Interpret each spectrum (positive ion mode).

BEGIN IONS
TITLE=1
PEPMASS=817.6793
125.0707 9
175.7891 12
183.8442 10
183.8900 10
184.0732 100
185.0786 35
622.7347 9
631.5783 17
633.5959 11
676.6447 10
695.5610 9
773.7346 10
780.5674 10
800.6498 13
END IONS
Likely the lipid PC O-38:2 (C46H90NO7P, [M+NH4]+). (p = 0.74). It comes off at 460 s.
Annotated peaks: 800.6498 C46H91NO7P+ (loss of NH3) | 631.5783 C38H80O4P+

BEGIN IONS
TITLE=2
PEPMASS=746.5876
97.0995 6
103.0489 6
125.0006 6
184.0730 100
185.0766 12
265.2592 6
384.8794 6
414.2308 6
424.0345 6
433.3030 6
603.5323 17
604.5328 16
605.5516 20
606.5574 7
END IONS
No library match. No confident formula. Small ions: 103.0489 C3H7N2O2+, 97.0995 C7H13+. It comes off at 463 s.

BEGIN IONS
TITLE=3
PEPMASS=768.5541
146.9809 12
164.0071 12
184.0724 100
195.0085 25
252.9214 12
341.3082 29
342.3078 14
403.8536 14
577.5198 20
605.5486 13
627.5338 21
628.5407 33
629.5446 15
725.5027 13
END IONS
Tentative composition C43H79NO8P+. Class: Glycerophospholipids. (p = 0.74). It comes off at 467 s.
Annotated peaks: 725.5027 C41H74O8P+ (loss of C2H5N) | 628.5407 C37H75NO4P+ | 627.5338 C41H71O4+ | 605.5486 C39H73O4+

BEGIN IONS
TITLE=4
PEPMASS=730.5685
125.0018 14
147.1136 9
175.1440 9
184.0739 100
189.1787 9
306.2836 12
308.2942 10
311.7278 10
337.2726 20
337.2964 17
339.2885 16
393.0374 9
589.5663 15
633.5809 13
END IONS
Tentative composition C41H81NO7P+. It comes off at 481 s.
Annotated peaks: 633.5809 C41H77O4+ (loss of H4NO3P) | 589.5663 C36H78O3P+ | 339.2885 C21H39O3+ | 337.2726 C21H37O3+ | 308.2942 C20H38NO+

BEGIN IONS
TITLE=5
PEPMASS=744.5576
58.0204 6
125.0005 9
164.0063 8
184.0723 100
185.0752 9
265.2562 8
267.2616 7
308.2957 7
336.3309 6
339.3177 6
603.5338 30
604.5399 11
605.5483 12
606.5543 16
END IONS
Tentative composition C41H79NO8P+. Class: Glycerophospholipids. (p = 0.84). It comes off at 485 s.
Annotated peaks: 605.5483 C39H73O4+ | 603.5338 C39H71O4+ | 308.2957 C20H38NO+ | 125.0005 C2H6O4P+

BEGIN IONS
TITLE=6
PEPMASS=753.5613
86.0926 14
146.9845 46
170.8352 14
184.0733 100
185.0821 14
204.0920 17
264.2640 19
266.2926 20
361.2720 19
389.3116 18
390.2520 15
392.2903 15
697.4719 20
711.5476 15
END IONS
Tentative composition C43H79NO7P+. It comes off at 499 s.

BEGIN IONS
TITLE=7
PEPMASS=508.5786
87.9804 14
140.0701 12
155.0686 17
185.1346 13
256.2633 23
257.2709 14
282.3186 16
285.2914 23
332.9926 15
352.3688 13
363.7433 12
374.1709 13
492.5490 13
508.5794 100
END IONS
Tentative composition C35H74N+. This scan alone may not settle the call. It comes off at 550 s.

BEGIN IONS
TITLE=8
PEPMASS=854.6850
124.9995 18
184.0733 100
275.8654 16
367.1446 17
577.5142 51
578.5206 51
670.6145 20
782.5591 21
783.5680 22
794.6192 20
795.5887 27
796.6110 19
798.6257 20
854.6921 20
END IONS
Tentative composition C49H94N2O7P+. What was isolated is the M+1 isotope of that ion. It comes off at 552 s.

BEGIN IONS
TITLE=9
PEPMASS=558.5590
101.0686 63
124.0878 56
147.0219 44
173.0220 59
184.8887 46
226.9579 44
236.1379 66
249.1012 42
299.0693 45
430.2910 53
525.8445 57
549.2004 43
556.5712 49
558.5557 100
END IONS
Tentative composition C36H73NNaO+. Another ion of the same compound would help confirm this. Some main peaks are unassigned, so the spectrum may be mixed. It comes off at 634 s.

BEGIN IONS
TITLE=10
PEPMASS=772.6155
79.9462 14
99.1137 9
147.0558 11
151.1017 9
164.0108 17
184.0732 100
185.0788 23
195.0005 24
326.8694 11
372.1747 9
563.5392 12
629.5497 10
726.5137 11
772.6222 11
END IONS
Tentatively the lipid PC O-36:2 (C44H86NO7P, [M+H]+). This scan alone may not settle the call. (p = 0.59). It comes off at 653 s.
Annotated peaks: 772.6222 C44H87NO7P+ precursor | 629.5497 C41H73O4+ | 563.5392 C37H71O3+ | 164.0108 C4H7NO4P+

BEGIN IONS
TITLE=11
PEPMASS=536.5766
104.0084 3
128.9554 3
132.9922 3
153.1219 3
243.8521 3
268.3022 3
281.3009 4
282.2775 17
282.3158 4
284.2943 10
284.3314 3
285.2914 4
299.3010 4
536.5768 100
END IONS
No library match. Tentative formulas, best first: C36H74NO+ 0.20. It comes off at 692 s.

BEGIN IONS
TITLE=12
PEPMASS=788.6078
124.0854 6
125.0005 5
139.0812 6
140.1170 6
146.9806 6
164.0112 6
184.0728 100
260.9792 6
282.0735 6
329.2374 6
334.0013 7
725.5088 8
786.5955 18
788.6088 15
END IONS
Tentative composition C44H85NO8P+. What was isolated is the M+2 isotope of that ion. (p = 0.71). It comes off at 705 s.

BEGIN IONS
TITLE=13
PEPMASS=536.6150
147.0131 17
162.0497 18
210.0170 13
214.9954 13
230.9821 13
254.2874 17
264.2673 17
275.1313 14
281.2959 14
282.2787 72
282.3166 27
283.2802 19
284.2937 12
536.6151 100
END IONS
Tentative composition C37H78N+. This scan alone may not settle the call. Some main peaks are unassigned, so the spectrum may be mixed. It comes off at 757 s.

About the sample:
Mass spectrometer: maXis
Run type: blank
Dataset: 3D WinCF Tubes
Keywords: cystic fibrosis
